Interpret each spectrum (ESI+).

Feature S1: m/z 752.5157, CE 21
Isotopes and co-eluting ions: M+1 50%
752.5155 (100) C38H74NO13+ precursor
203.0851 (51) C16H11+
133.0860 (13) C6H13O3+
513.2361 (10)
232.2490 (8)
710.8391 (8)
735.4905 (8) C38H71O13+ (NH3 lost)
241.1338 (7)
353.6992 (7)
681.7941 (7)
208.0920 (7)
89.0596 (7) C4H9O2+
-> Ion formula probably C38H74NO13+. A better scan would help confirm this. Confidence 0.70. It comes off at 192 s.

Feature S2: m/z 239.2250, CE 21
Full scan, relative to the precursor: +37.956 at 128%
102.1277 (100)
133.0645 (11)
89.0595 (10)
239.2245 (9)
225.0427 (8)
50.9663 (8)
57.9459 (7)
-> Unknown. It comes off at 192 s.

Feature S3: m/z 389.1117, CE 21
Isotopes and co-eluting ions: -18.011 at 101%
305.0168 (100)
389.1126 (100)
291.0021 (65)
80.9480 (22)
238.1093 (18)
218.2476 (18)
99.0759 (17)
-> Reads as metal adduct ion. Confidence 0.75. It comes off at 193 s.

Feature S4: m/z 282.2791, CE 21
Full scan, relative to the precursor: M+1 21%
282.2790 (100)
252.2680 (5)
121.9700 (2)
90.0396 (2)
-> Ion formula C18H36NO+; adduct and structure open. It comes off at 193 s.

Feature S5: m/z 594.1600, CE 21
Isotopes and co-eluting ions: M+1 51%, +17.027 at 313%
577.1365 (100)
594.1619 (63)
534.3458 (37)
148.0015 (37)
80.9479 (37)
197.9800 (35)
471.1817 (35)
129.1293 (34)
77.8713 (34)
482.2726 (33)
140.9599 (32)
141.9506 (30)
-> Ion formula probably C30H28NO12+. A better scan would help confirm this. It comes off at 194 s.

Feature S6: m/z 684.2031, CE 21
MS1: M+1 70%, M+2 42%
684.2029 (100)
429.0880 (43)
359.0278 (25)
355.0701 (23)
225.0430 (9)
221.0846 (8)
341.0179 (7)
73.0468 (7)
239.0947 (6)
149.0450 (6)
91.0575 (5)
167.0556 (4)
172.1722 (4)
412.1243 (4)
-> Reads as siloxane background ion. Confidence 0.95. It comes off at 194 s.

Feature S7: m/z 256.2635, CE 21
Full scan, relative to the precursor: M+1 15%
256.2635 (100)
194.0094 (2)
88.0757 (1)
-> Ion formula C16H34NO+; adduct and structure open. A better scan would help confirm this. It comes off at 195 s.

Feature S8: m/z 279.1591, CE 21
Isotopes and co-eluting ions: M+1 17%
149.0232 (100) C8H5O3+
167.0341 (22) C8H7O4+
57.0700 (18) C4H9+
251.0711 (12)
80.9479 (8)
71.0897 (8)
183.1719 (8)
121.9386 (7)
156.8303 (7)
89.0763 (7)
205.9994 (6)
-> Likely formula C16H22O4 ([M+H]+, ion C16H23O4+). Class: Benzene and substituted derivatives. A better scan would help confirm this. Confidence 0.93. It comes off at 195 s.
Candidates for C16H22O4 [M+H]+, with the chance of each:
Dibutyl phthalate, CCCCOC(=O)c1ccccc1C(=O)OCCCC: 0.30
Diisobutyl phthalate, CC(C)COC(=O)c1ccccc1C(=O)OCC(C)C: 0.11
other: 0.59

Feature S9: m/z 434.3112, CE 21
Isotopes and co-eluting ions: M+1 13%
74.0964 (100) C4H12N+
434.3101 (17) C22H44NO7+ precursor
203.1967 (15)
53.0449 (15)
272.9775 (14)
-> Ion formula probably C22H44NO7+. Confidence 0.54. It comes off at 195 s.
Candidates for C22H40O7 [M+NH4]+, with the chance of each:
Agaric Acid, CCCCCCCCCCCCCCCCC(C(=O)O)C(O)(CC(=O)O)C(=O)O: 0.11
other: 0.89

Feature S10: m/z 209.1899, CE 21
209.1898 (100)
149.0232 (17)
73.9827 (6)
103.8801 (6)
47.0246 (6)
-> Ion formula probably C14H25O+. Another ion of the same compound would help confirm this. The spectrum may be mixed. It comes off at 196 s.

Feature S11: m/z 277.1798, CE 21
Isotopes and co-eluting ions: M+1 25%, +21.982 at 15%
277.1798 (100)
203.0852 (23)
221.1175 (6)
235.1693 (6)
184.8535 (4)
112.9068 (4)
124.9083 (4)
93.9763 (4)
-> Ion formula probably C17H25O3+. It comes off at 196 s.

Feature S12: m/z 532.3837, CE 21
532.3839 (100) C28H54NO8+ precursor
203.0853 (83) C16H11+
403.2314 (34) C20H35O8+
133.0859 (33)
89.0596 (32)
80.9479 (21)
515.3595 (19)
437.1653 (14)
376.9016 (14)
-> Likely formula C28H50O8 ([M+NH4]+, ion C28H54NO8+). Confidence 0.71. It comes off at 196 s.
Candidates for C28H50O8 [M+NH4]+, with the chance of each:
CC(C)(C)CC(C)(C)c1ccc(OCCOCCOCCOCCOCCOCCOCCO)cc1: 0.48
other: 0.52

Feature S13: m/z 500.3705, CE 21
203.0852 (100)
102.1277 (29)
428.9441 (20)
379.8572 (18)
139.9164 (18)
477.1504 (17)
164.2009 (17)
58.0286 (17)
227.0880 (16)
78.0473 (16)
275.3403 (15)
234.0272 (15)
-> No confident match or formula. The spectrum may be mixed. It comes off at 196 s.

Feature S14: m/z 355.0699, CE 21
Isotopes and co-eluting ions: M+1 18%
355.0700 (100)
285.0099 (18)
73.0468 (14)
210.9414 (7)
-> Reads as siloxane background ion. A better scan would help confirm this. Confidence 0.93. It comes off at 197 s.

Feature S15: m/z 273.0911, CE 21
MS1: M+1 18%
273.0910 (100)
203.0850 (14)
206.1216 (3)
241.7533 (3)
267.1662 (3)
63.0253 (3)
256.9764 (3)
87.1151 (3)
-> Ion formula probably C19H13O2+. A better scan would help confirm this. It comes off at 197 s.

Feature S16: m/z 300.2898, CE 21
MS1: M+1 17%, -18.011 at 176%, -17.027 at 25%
282.2791 (100) C18H36NO+ (H2O lost)
300.2907 (29) C18H38NO2+ precursor
194.0098 (17)
62.9211 (15)
126.0248 (12)
55.9118 (11)
-> Likely formula C18H37NO2 ([M+H]+, ion C18H38NO2+). Confidence 0.78. It comes off at 197 s.

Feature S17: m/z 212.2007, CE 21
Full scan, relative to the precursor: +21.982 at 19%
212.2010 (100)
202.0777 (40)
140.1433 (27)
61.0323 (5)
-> Ion formula probably C13H26NO+. A better scan would help confirm this. It comes off at 197 s.

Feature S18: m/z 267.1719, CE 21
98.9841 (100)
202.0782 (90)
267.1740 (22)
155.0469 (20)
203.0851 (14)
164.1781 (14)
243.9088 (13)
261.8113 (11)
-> Ion formula C12H28O4P+; adduct and structure open. A better scan would help confirm this. It comes off at 198 s.

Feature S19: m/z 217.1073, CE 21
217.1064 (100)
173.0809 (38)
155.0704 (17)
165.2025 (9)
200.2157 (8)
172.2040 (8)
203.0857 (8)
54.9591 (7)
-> Formula candidates: C10H17O5+ (score 0.30, explains 42%). It comes off at 198 s.

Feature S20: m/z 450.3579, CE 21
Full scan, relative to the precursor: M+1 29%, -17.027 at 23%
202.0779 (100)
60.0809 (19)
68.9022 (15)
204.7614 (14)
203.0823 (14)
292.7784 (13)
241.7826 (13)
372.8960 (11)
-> Ion formula probably C27H48NO4+. It comes off at 198 s.

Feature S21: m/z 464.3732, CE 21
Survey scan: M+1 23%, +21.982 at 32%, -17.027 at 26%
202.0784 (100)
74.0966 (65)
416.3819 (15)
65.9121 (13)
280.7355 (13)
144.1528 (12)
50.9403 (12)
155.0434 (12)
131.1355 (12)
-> Ion formula probably C28H50NO4+. A better scan would help confirm this. It comes off at 199 s.

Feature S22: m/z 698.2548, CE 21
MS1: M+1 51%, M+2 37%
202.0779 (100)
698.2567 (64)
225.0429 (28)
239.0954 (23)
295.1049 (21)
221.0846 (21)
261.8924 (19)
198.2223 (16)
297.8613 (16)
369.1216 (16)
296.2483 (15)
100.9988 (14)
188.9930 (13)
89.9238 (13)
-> Reads as siloxane background ion. A better scan would help confirm this. Confidence 0.93. It comes off at 199 s.

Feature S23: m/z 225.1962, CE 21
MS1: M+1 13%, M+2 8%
225.1966 (100) C13H25N2O+ precursor
202.0779 (17)
102.1279 (13) C6H16N+
100.1122 (7) C6H14N+
88.1125 (4) C5H14N+
-> Ion formula probably C13H25N2O+. Confidence 0.54. It comes off at 199 s.
Candidates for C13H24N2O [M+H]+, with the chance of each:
Dicyclohexylurea, O=C(NC1CCCCC1)NC1CCCCC1: 0.41
other: 0.59

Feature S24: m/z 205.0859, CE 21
149.0232 (100) C8H5O3+ (C4H8 lost)
203.0852 (14)
165.0695 (10)
97.0058 (9)
205.0863 (9) C12H13O3+ precursor
57.0699 (9) C4H9+
114.0206 (8)
-> Ion formula probably C12H13O3+. Confidence 0.88. It comes off at 200 s.
Candidates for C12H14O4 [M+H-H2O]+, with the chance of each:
Diethyl phthalate, CCOC(=O)c1ccccc1C(=O)OCC: 0.30
Monobutyl phthalate, CCCCOC(=O)c1ccccc1C(=O)O: 0.04
other: 0.66

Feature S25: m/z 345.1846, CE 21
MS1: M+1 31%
345.1846 (100) C24H25O2+ precursor
131.0857 (73) C10H11+
251.1435 (29) C18H19O+ (C6H6O lost)
233.1322 (24) C18H17+
223.1117 (20) C16H15O+
105.0335 (11) C7H5O+
95.9998 (10)
109.8785 (10)
80.8881 (10)
129.9355 (10)
54.9615 (10)
-> Ion formula probably C24H25O2+. Confidence 0.76. It comes off at 200 s.

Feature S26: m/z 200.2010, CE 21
200.2009 (100) C12H26NO+ precursor
140.1432 (17) C9H18N+ (C3H8O lost)
74.0963 (3) C4H12N+
82.0184 (2)
53.9155 (2)
-> Likely formula C12H25NO ([M+H]+, ion C12H26NO+). Confidence 0.83. It comes off at 200 s.

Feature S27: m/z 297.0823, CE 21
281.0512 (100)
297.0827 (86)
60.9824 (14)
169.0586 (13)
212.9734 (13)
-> Reads as siloxane background ion. A better scan would help confirm this. Confidence 0.93. It comes off at 200 s.

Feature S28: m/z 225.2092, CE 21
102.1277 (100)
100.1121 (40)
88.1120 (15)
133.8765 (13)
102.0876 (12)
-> No confident match or formula. The spectrum may be mixed. It comes off at 200 s.

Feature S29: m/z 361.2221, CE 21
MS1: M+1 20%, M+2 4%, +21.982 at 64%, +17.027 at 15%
185.0808 (100) C9H13O4+
129.0182 (54) C5H5O4+
259.1541 (42) C13H23O5+
305.0172 (29)
361.2228 (26) C18H33O7+ precursor
319.0346 (13)
275.0064 (10)
191.9104 (10)
351.9369 (9)
157.0133 (9) C6H5O5+
115.8867 (8)
84.0828 (8)
216.9913 (8)
294.6969 (8)
-> Likely Tributyl citrate, CCCCOC(=O)CC(O)(CC(=O)OCCCC)C(=O)OCCCC or a close isomer (C18H32O7, [M+H]+). Confidence 0.89. It comes off at 201 s.
Candidates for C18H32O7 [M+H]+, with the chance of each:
Tributyl citrate, CCCCOC(=O)CC(O)(CC(=O)OCCCC)C(=O)OCCCC: 0.46
tris(2-methylpropyl) 2-hydroxypropane-1,2,3-tricarboxylate, CC(C)COC(=O)CC(O)(CC(=O)OCC(C)C)C(=O)OCC(C)C: 0.14
dibutyl 2-(1-butylperoxyethenyl)-2-hydroxybutanedioate, C=C(OOCCCC)C(O)(CC(=O)OCCCC)C(=O)OCCCC: 0.05
tributyl 1-hydroxypropane-1,2,3-tricarboxylate, CCCCOC(=O)CC(C(=O)OCCCC)C(O)C(=O)OCCCC: 0.04
CCCCOC(=O)CC(O)(CC(=O)OCC(C)C)C(=O)OCCCC: 0.03
other: 0.28

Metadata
Organism: Homo sapiens; human cytomegalovirus
Acquired on: Thermo Orbitrap Exploris 240
Study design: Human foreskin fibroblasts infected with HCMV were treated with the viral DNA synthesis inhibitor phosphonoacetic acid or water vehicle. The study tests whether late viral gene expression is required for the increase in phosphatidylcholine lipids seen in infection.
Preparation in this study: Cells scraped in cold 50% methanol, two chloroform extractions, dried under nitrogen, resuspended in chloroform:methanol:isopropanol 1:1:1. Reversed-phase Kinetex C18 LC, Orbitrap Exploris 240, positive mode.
Run details: strain: primary human foreskin fibroblasts (HFF); treatment: HCMV infection with phosphonoacetic acid; dose: 100 ug/mL; time: 72 hours post infection; method: positive mode, reversed phase C18; material: cultured primary fibroblast cells
Project: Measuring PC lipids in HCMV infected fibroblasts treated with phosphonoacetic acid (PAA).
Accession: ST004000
